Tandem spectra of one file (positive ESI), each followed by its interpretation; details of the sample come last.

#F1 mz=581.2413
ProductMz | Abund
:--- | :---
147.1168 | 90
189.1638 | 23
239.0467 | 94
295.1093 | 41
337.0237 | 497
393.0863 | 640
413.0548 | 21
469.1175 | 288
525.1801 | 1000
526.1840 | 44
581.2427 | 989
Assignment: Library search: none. Candidate ion formulas, none certain: C30H37N4O6S+ (score 0.12, explains 92%). Mass differences fit C4H8 to 525.1801. Low-mass fragments fit 147.1168 C11H15+. Eluted at 22.8 min.

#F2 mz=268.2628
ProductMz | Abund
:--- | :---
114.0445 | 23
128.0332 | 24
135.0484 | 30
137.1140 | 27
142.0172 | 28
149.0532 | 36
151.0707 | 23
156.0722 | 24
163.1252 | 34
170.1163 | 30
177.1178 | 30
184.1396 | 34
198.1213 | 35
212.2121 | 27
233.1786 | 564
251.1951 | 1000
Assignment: Ion formula C17H34NO+; adduct and structure open. This scan alone may not settle the call. Some main peaks are unassigned, so the spectrum may be mixed. Eluted at 22.9 min.

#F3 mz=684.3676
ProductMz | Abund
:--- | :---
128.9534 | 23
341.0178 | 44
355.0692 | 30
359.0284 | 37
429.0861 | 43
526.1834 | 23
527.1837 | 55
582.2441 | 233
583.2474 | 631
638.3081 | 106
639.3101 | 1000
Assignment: Likely siloxane background ion. This scan alone may not settle the call. Estimated probability 0.93. Eluted at 23.3 min.

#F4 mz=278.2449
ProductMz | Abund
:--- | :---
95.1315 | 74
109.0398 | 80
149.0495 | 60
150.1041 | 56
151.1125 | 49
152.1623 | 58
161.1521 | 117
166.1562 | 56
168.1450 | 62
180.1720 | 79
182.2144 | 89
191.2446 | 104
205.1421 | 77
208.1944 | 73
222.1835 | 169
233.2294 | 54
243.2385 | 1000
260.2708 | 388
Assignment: Tentative composition C16H33NNaO+. This ion alone may not settle the call. Eluted at 23.4 min.

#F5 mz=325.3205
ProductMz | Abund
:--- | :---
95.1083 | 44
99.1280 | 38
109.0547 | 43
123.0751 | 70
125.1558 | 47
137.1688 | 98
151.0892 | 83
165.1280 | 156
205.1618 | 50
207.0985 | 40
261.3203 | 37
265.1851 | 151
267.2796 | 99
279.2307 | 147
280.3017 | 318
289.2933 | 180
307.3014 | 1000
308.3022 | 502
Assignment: Tentative composition C20H41N2O+. This scan alone may not settle the call. Some main peaks are unassigned, so the spectrum may be mixed. Eluted at 23.4 min.

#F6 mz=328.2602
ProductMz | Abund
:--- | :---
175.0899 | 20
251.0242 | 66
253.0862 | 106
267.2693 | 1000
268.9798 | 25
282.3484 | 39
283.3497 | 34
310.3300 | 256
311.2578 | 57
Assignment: Ion formula C20H35NNaO+; adduct and structure open. This ion alone may not settle the call. Eluted at 23.4 min.

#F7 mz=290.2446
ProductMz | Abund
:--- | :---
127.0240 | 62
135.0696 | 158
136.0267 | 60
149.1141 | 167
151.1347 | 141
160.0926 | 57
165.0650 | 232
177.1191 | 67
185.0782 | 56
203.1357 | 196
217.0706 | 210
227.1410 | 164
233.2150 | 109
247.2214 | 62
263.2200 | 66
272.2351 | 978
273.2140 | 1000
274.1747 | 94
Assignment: Tentative composition C17H33NNaO+. This ion alone may not settle the call. Eluted at 23.5 min.

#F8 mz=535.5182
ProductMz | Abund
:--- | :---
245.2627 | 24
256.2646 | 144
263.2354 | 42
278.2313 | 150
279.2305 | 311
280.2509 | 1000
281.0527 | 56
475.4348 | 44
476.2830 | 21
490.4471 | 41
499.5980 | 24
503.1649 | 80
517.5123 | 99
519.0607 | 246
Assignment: Tentative composition C34H67N2O2+. Estimated probability 0.55. Eluted at 23.6 min.
Annotated peaks: 279.2305: C18H31O2+

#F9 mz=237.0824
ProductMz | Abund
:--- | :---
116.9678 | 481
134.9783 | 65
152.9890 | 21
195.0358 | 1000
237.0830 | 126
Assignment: Likely calcium adduct ion: CaC8H21O3S+. Estimated probability 0.93. Eluted at 23.6 min.

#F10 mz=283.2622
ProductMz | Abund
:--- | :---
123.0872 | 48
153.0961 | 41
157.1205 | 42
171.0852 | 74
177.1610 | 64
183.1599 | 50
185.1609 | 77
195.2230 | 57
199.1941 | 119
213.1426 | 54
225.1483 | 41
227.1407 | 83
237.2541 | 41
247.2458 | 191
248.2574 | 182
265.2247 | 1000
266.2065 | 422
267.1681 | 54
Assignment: Tentative composition C18H35O2+. Some main peaks are unassigned, so the spectrum may be mixed. Eluted at 23.7 min.

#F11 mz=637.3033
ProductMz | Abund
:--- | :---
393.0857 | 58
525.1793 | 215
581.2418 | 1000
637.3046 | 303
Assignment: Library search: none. Candidate ion formulas, none certain: C29H49O15+ (score 0.19, explains 94%). Mass differences fit C4H8 to 581.2418. Eluted at 23.7 min.

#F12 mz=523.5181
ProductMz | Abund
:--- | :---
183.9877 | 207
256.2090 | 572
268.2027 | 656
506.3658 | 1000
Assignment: Tentative composition C33H67N2O2+. This scan alone may not settle the call. Some main peaks are unassigned, so the spectrum may be mixed. Eluted at 23.8 min.

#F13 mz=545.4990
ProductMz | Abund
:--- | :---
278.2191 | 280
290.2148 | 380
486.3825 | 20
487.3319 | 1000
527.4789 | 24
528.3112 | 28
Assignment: Tentative composition C33H66N2NaO2+. This ion alone may not settle the call. Some main peaks are unassigned, so the spectrum may be mixed. Eluted at 23.9 min.

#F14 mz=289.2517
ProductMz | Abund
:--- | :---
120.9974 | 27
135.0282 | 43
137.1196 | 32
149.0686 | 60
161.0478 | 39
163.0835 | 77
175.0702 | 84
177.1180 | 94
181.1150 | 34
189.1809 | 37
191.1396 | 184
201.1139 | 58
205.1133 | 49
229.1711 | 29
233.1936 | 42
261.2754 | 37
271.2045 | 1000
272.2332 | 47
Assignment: Ion formula C20H33O+; adduct and structure open. This scan alone may not settle the call. Some main peaks are unassigned, so the spectrum may be mixed. Eluted at 23.9 min.

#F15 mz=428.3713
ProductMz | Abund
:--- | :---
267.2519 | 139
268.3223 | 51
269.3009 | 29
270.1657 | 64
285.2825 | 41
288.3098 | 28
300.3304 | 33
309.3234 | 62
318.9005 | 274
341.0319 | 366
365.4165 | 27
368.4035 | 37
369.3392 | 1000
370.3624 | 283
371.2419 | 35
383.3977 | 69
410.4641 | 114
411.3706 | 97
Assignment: Tentative composition C25H50NO4+. This scan alone may not settle the call. Eluted at 23.9 min.

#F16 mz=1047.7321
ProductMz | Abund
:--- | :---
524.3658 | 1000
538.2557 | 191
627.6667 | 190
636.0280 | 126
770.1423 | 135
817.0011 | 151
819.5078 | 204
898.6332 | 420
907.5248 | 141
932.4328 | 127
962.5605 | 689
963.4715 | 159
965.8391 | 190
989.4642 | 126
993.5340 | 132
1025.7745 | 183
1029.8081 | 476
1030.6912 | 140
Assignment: Ion formula C52H109N2O14P2+; adduct and structure open. This scan alone may not settle the call. Some main peaks are unassigned, so the spectrum may be mixed. Eluted at 24.0 min.

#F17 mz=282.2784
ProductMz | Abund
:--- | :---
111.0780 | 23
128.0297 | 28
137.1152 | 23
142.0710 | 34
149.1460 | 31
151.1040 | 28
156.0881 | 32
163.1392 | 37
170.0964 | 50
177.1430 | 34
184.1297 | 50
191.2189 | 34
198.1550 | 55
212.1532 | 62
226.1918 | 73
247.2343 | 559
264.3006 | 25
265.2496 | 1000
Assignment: Tentative composition C18H36NO+. Eluted at 24.0 min.

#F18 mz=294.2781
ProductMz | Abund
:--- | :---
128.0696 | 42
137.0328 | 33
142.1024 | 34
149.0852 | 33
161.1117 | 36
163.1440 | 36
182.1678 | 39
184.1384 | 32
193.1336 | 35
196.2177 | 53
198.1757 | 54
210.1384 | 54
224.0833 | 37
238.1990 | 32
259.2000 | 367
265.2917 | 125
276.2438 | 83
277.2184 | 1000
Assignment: Ion formula C19H36NO+; adduct and structure open. This scan alone may not settle the call. Eluted at 24.0 min.

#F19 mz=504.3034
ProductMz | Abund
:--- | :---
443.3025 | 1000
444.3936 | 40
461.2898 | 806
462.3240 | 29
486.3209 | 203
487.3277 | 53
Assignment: Ion formula C23H48NNaO7P+; adduct and structure open. This scan alone may not settle the call. Eluted at 24.2 min.

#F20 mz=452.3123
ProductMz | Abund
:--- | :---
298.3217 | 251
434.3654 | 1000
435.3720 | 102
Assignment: Ion formula C22H47NO6P+; adduct and structure open. This scan alone may not settle the call. Some main peaks are unassigned, so the spectrum may be mixed. Eluted at 24.2 min.

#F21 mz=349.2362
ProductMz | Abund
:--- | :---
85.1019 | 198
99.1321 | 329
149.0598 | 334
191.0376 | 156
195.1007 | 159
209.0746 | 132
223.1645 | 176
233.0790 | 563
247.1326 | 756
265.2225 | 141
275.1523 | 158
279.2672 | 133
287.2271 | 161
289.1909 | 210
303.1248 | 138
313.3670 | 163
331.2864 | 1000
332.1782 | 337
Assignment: Tentative composition C21H33O4+. Eluted at 24.3 min.

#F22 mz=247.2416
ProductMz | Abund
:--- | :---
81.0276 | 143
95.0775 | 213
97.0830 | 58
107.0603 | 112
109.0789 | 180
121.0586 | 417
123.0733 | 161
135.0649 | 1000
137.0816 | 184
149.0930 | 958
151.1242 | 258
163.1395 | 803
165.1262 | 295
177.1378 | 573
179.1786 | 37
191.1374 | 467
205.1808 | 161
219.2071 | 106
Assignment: Ion formula C18H31+; adduct and structure open. This scan alone may not settle the call. Some main peaks are unassigned, so the spectrum may be mixed. Eluted at 24.4 min.

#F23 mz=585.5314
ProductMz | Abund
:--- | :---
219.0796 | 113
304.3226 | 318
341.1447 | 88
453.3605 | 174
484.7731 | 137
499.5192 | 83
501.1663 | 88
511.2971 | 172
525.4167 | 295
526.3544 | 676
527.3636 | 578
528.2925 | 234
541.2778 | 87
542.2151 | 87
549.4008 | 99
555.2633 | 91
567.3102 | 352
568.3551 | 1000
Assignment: Tentative composition C36H70N2NaO2+. This ion alone may not settle the call. Some main peaks are unassigned, so the spectrum may be mixed. Eluted at 24.4 min.

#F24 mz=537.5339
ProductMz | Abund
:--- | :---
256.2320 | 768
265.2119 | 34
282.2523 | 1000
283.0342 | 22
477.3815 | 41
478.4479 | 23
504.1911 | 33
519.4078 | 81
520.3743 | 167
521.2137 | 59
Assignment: Tentative composition C34H69N2O2+. This scan alone may not settle the call. Some main peaks are unassigned, so the spectrum may be mixed. Eluted at 24.5 min.

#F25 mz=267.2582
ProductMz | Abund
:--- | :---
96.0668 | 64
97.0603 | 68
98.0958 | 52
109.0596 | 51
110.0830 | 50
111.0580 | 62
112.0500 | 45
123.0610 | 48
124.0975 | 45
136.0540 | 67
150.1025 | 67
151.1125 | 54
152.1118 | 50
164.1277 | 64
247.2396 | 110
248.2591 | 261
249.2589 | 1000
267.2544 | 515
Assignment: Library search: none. No formula scored well. Eluted at 24.7 min.

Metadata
Sample origin: Homo sapiens
Acquired on: LTQ Orbitrap Velos
Preparation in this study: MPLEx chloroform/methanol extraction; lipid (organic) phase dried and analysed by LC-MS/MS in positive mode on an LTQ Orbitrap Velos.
Time: 7 hours
Method: lipidomics, positive mode
Treatment: MERS-CoV delta16 mutant infection
Material: Calu-3 2B4 cells
Data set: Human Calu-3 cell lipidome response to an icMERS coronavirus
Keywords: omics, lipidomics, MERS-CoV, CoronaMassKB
